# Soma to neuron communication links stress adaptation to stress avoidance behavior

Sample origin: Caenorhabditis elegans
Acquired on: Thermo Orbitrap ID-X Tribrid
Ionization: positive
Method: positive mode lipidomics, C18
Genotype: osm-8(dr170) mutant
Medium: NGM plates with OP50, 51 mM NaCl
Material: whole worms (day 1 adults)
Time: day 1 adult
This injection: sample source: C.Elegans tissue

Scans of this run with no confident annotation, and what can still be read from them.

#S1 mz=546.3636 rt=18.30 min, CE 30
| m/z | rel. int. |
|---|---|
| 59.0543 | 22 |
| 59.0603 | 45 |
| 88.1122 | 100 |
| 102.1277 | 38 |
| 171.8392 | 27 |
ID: Small ions: 102.1277 C6H16N+, 88.1122 C5H14N+, 59.0603 C2H7N2+.

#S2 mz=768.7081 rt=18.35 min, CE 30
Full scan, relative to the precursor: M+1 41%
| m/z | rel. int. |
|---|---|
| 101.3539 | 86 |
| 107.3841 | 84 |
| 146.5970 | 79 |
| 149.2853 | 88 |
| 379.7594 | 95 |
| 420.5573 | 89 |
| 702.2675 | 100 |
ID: Tentative composition C47H94NO6+. This scan alone may not settle the call. Some main peaks are unassigned, so the spectrum may be mixed.

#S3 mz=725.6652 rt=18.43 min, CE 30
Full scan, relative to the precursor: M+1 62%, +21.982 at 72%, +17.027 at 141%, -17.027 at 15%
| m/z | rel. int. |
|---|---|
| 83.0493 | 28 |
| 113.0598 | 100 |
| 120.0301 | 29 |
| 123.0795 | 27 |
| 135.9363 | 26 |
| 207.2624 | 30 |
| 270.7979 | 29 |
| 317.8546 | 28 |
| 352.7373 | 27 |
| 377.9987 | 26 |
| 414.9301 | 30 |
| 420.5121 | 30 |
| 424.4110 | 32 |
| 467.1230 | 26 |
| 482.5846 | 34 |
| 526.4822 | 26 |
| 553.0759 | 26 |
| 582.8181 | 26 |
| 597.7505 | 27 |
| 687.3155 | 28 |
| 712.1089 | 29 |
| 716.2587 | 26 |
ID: Small ions: 113.0598 C6H9O2+, 83.0493 C5H7O+.

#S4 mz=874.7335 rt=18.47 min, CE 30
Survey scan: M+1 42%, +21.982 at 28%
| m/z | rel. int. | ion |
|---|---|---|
| 113.1370 | 20 |  |
| 184.0732 | 28 | C9H12O4+• |
| 296.2945 | 56 | C19H38NO+ |
| 322.8844 | 22 |  |
| 516.9703 | 21 |  |
| 647.5524 | 20 |  |
| 694.6678 | 100 | C44H88NO4+ |
ID: Tentative composition C50H100NO10+. Estimated probability 0.69.

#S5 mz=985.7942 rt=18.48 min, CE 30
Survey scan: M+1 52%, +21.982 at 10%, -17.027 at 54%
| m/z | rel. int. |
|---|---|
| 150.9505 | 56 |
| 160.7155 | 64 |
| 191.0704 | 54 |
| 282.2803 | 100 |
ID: Tentative composition C56H110N2O9P+. Another ion of the same compound would help confirm this.

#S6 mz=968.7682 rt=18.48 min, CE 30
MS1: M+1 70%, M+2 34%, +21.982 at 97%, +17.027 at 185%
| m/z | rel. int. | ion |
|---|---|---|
| 115.1324 | 8 |  |
| 193.8630 | 9 |  |
| 210.8626 | 8 |  |
| 282.2790 | 100 | C18H36NO+ |
| 575.7640 | 9 |  |
| 589.5225 | 24 |  |
| 629.0101 | 8 |  |
ID: Tentative composition C56H107NO9P+. This scan alone may not settle the call. Estimated probability 0.70.

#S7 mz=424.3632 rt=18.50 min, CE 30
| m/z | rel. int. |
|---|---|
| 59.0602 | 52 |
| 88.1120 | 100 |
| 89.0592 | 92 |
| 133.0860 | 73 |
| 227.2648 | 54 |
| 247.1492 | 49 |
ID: Tentative composition C22H50NO6+. Estimated probability 0.56. The spectrum may be mixed.

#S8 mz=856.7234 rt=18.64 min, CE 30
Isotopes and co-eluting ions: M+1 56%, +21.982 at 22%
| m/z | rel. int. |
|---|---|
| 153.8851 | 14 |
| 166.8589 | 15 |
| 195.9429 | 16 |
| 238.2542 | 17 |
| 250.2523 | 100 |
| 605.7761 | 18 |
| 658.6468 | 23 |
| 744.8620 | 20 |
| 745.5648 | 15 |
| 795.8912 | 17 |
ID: Tentative composition C50H98NO9+.

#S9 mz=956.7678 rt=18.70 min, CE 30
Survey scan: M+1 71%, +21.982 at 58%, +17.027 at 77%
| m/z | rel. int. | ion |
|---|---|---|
| 184.0728 | 8 | C5H15NO4P+ |
| 201.8591 | 7 |  |
| 219.0569 | 7 |  |
| 237.2654 | 7 |  |
| 282.2783 | 100 | C18H36NO+ |
| 310.3102 | 17 | C20H40NO+ |
| 577.5182 | 43 | C37H69O4+ |
ID: Tentative composition C55H107NO9P+. Estimated probability 0.66.

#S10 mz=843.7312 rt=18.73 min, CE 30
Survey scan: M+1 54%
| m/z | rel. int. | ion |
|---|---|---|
| 184.0731 | 100 | C5H15NO4P+ |
| 227.0593 | 9 |  |
| 432.6710 | 10 |  |
| 702.6313 | 12 |  |
ID: Likely the lipid SM 44:1;O2 (C49H99N2O6P, [M+H]+). Estimated probability 0.81.

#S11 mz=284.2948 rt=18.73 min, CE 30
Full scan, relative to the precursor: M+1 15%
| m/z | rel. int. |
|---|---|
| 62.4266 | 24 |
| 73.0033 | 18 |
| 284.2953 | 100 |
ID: Tentative composition C18H38NO+. This scan alone may not settle the call.

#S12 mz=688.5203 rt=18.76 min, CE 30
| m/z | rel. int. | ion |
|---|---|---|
| 89.0596 | 52 | C4H9O2+ |
| 133.0857 | 100 | C6H13O3+ |
| 424.2711 | 34 |  |
ID: Ion C34H74NO12+, likely [M+NH4]+ of C34H70O12; structure open. Estimated probability 0.72. The spectrum may be mixed.
Ranked candidates for C34H70O12 [M+NH4]+: CCCCCCCCCCCCOCCOCCOCCOCCOCCOCCOCCOCCOCCOCCOCCO (0.18); CCCCCCCOCCOCCOCCOCCOCCOCCOCCOCCOCCOCCOCCOCCCCC (0.04); CCCCCCOCCOCCOCCOCCOCCOCCOCCOCCOCCOCCOCCOCCCCCC (0.03); other (0.75)

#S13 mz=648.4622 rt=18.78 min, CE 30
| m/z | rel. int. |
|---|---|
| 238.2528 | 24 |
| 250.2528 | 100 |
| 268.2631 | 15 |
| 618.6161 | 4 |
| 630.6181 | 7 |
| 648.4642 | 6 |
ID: Tentative composition C42H64O3P+. The selected precursor is its M+1 isotope peak. The spectrum may be mixed.

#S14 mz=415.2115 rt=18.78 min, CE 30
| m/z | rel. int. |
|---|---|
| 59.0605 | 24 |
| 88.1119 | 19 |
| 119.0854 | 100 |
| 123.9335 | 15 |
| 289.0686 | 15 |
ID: Small ions: 119.0854 C9H11+, 88.1119 C5H14N+, 59.0605 C2H7N2+. The spectrum may be mixed.

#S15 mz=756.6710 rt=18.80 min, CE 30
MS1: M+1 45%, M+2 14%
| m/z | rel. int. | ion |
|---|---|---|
| 81.6371 | 19 |  |
| 83.0904 | 17 |  |
| 113.0598 | 100 | C6H9O2+ |
| 173.0797 | 22 | C8H13O4+ |
ID: Tentative composition C45H90NO7+. This scan alone may not settle the call. Estimated probability 0.69.

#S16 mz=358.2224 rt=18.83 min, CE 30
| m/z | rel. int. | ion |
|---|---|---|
| 88.1120 | 100 | C5H14N+ |
| 102.1284 | 33 | C6H16N+ |
| 149.0396 | 23 |  |
| 174.1196 | 29 |  |
ID: Tentative composition C18H32NO6+. This scan alone may not settle the call. Estimated probability 0.76. The spectrum may be mixed.

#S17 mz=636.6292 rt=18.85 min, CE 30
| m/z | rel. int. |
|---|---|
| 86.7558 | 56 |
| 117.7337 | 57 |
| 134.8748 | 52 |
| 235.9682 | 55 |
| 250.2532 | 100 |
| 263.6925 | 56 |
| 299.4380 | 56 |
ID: Likely the lipid Cer 41:1;O2 (C41H81NO3, [M+H]+). Some main peaks are unassigned, so the spectrum may be mixed. The spectrum may be mixed.

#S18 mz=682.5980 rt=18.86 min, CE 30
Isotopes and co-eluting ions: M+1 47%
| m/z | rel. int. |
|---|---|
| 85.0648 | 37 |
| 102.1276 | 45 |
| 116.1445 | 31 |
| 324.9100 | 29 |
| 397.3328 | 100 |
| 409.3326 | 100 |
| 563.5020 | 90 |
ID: Ion formula C41H80NO6+; adduct and structure open.

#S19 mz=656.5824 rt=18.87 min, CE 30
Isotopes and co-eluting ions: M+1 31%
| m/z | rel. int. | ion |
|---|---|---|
| 104.9084 | 34 |  |
| 355.2836 | 100 | C21H39O4+ |
| 383.3161 | 85 | C23H43O4+ |
| 544.3557 | 42 |  |
| 579.5407 | 46 |  |
| 631.5680 | 36 |  |
ID: Ion C39H78NO6+, likely [M+NH4]+ of C39H74O6; structure open. Estimated probability 0.75.

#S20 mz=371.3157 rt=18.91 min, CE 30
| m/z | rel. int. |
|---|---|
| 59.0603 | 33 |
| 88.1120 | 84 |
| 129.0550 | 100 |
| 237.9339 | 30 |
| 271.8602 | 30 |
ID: Ion formula C22H43O4+; adduct and structure open. This scan alone may not settle the call. Some main peaks are unassigned, so the spectrum may be mixed. The spectrum may be mixed.

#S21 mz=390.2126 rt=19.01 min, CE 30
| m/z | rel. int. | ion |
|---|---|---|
| 57.0701 | 7 | C4H9+ |
| 59.0598 | 5 |  |
| 65.0619 | 4 |  |
| 71.0854 | 12 | C5H11+ |
| 74.0966 | 7 |  |
| 88.1121 | 21 |  |
| 105.0879 | 5 |  |
| 149.0231 | 100 | C8H5O3+ |
| 167.0341 | 12 | C8H7O4+ |
| 236.2583 | 5 |  |
ID: Tentative composition C18H32NO8+. This spectrum alone may not be enough to confirm it. Estimated probability 0.58. The spectrum may be mixed.

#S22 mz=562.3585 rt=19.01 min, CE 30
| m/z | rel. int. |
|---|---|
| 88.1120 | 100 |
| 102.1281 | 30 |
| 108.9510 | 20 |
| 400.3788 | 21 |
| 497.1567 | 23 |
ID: Small ions: 102.1281 C6H16N+, 88.1120 C5H14N+. Ranked ion formulas (unconfirmed): C28H52NO10+ (68% of fragment height). The spectrum may be mixed.
